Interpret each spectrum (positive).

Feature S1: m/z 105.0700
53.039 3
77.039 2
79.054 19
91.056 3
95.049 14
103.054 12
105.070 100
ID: The ion is C8H9+. RT 15.2 min.

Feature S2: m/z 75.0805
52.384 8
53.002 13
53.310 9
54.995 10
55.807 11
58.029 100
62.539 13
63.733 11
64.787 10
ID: Tentative composition C4H11O+. RT 15.2 min.

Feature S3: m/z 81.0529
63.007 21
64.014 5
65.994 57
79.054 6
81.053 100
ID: Tentative composition C5H6N+. The selected precursor is its M+1 isotope peak. RT 15.2 min.

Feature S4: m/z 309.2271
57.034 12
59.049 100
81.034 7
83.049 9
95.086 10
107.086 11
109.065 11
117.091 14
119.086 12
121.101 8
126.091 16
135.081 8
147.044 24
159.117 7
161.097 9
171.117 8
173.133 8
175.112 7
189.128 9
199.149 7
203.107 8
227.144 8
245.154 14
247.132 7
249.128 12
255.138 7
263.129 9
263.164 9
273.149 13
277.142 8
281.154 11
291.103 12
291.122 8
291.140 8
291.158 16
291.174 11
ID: Tentative composition C15H33O6+. RT 15.2 min.
Ranked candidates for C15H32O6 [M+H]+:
0.42 PPG (5), CC(O)COC(C)COC(C)COC(C)COC(C)CO
0.03 1,2,3-Tris((1-ethoxy)ethoxy)propane, CCOC(C)OCC(COC(C)OCC)OC(C)OCC
0.55 not listed
Peaks:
57.034 C3H5O+
59.049 C3H7O+
81.034 C5H5O+
83.049 C5H7O+
95.086 C7H11+
107.086 C8H11+
109.065 C7H9O+
117.091 C6H13O2+
119.086 C9H11+
121.101 C9H13+
135.081 C9H11O+
159.117 C12H15+
161.097 C11H13O+

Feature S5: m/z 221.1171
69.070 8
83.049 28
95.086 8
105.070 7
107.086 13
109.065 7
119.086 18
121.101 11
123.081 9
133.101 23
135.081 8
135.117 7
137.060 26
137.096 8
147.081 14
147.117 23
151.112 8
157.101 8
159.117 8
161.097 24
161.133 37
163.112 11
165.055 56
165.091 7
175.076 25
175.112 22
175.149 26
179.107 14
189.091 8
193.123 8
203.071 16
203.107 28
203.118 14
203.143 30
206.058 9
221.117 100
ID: Ion C13H17O3+, likely [M+H]+ of C13H16O3; structure open. RT 15.2 min.
Peaks:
69.070 C5H9+
83.049 C5H7O+
95.086 C7H11+
105.070 C8H9+
107.086 C8H11+
109.065 C7H9O+
119.086 C9H11+
121.101 C9H13+
123.081 C8H11O+ (loss of C5H6O2)
133.101 C10H13+ (loss of C3H4O3)
135.081 C9H11O+ (loss of C4H6O2)
135.117 C10H15+ (loss of C3H2O3)
137.060 C8H9O2+ (loss of C5H8O)
137.096 C9H13O+ (loss of C4H4O2)
147.081 C10H11O+ (loss of C3H6O2)
147.117 C11H15+ (loss of C2H2O3)
151.112 C10H15O+ (loss of C3H2O2)
157.101 C12H13+ (loss of CH2O2 + H2O)
159.117 C12H15+ (loss of CH2O3)
161.097 C11H13O+ (loss of C2H4O2)
163.112 C11H15O+ (loss of C2H2O2)
165.055 C9H9O3+ (loss of C4H8)
165.091 C10H13O2+ (loss of C3H4O)
175.076 C11H11O2+ (loss of C2H6O)
175.112 C12H15O+ (loss of CH2O2)
179.107 C11H15O2+ (loss of C2H2O)
189.091 C12H13O2+ (loss of CH4O)
193.123 C12H17O2+ (loss of CO)
203.107 C13H15O2+ (loss of H2O)
221.117 C13H17O3+ (precursor)

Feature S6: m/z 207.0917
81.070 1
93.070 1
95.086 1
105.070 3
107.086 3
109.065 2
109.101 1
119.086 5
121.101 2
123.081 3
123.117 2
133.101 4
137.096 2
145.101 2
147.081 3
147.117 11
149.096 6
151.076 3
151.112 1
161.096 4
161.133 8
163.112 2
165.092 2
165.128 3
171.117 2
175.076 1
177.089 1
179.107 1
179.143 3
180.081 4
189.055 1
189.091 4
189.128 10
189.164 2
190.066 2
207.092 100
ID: Tentative composition C14H11N2+. The call may need more than this one scan. RT 15.2 min.

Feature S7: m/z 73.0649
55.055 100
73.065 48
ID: Ion C4H9O+, likely [M+H]+ of C4H8O; structure open. Likely class: Organooxygen compounds. RT 15.3 min.
Ranked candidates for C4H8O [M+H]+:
0.47 Butanone, CCC(C)=O
0.11 2-methylpropanal, CC(C)C=O
0.42 not listed
Peaks:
55.055 C4H7+ (loss of H2O)
73.065 C4H9O+ (precursor)

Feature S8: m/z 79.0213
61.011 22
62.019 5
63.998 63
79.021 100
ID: [M+H]+ of C2H6OS: Dimethyl sulfoxide, C[S+](C)[O-]. RT 15.3 min.
Ranked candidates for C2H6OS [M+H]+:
0.90 Dimethyl sulfoxide, C[S+](C)[O-]
0.10 not listed
Peaks:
61.011 C2H5S+ (loss of H2O)
79.021 C2H7OS+ (precursor)

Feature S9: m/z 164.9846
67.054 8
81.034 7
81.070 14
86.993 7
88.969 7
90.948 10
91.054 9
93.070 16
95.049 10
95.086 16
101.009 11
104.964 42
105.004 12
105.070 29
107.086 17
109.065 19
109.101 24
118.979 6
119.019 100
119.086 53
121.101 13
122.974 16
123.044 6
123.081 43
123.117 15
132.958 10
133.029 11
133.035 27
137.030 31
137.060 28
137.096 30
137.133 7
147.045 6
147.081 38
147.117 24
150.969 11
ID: Reads as iron adduct ion (FeC3H9O4+). This scan alone may not settle the call. RT 15.3 min.

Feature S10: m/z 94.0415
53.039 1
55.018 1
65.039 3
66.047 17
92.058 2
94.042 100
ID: Losses from the precursor: CO to 66.047. By mass alone: 65.039 C5H5+, 55.018 C3H3O+, 53.039 C4H5+. No confident formula. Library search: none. RT 15.3 min.

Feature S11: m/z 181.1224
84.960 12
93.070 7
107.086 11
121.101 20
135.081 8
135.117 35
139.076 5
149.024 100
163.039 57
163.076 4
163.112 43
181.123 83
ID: The ion is C11H17O2+. RT 15.3 min.

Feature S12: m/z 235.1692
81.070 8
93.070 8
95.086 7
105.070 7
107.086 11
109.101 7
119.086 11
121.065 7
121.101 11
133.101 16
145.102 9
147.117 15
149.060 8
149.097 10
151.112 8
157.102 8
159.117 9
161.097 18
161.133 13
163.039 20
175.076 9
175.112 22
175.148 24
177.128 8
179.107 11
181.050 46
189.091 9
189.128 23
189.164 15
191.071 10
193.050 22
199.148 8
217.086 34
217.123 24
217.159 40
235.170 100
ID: The ion is C15H23O2+. RT 15.4 min.
Peaks:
81.070 C6H9+
93.070 C7H9+
95.086 C7H11+
105.070 C8H9+
107.086 C8H11+
109.101 C8H13+
119.086 C9H11+
121.065 C8H9O+
121.101 C9H13+
133.101 C10H13+
145.102 C11H13+ (loss of C4H10O2)
147.117 C11H15+ (loss of C4H8O2)
149.060 C9H9O2+ (loss of C6H14)
149.097 C10H13O+ (loss of C5H10O)
151.112 C10H15O+ (loss of C5H8O)
157.102 C12H13+ (loss of C3H10O2)
159.117 C12H15+ (loss of C3H8O2)
161.097 C11H13O+ (loss of C4H10O)
161.133 C12H17+ (loss of C3H6O2)
175.112 C12H15O+ (loss of C3H8O)
175.148 C13H19+ (loss of C2H4O2)
177.128 C12H17O+ (loss of C3H6O)
179.107 C11H15O2+ (loss of C4H8)
189.128 C13H17O+ (loss of C2H6O)
189.164 C14H21+ (loss of CH2O2)
199.148 C15H19+ (loss of 2 H2O)
217.159 C15H21O+ (loss of H2O)
235.170 C15H23O2+ (precursor)

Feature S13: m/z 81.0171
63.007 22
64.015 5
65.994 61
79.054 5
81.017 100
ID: Losses from the precursor: H2O to 63.007. No confident formula. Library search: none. RT 15.4 min.

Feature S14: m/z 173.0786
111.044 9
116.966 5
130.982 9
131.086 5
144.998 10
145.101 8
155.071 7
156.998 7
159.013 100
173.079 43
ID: Tentative composition C6H14NaO4+. Another ion of the same compound would help confirm this. RT 15.4 min.

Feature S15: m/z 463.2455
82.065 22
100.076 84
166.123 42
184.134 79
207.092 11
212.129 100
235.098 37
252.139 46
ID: Tentative composition C25H31N6O3+. This scan alone may not settle the call. RT 15.4 min.
Peaks:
82.065 C5H8N+
100.076 C5H10NO+
166.123 C10H16NO+
184.134 C10H18NO2+
207.092 C14H11N2+
212.129 C11H18NO3+
235.098 C14H11N4+
252.139 C17H18NO+

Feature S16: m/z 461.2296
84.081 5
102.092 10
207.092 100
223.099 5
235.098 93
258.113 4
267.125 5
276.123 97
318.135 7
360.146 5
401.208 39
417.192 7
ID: Ion C25H29N6O3+, likely [M+H]+ of C25H28N6O3; structure open. RT 15.4 min.
Peaks:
84.081 C5H10N+
102.092 C5H12NO+
207.092 C14H11N2+
223.099 C13H11N4+
235.098 C14H11N4+
258.113 C15H16NO3+
267.125 C15H15N4O+
276.123 C13H16N4O3+•
318.135 C18H16N5O+
360.146 C20H18N5O2+
401.208 C23H25N6O+ (loss of C2H4O2)
417.192 C24H25N4O3+ (loss of CH4N2)

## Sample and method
Instrument: Q Exactive HF
Preparation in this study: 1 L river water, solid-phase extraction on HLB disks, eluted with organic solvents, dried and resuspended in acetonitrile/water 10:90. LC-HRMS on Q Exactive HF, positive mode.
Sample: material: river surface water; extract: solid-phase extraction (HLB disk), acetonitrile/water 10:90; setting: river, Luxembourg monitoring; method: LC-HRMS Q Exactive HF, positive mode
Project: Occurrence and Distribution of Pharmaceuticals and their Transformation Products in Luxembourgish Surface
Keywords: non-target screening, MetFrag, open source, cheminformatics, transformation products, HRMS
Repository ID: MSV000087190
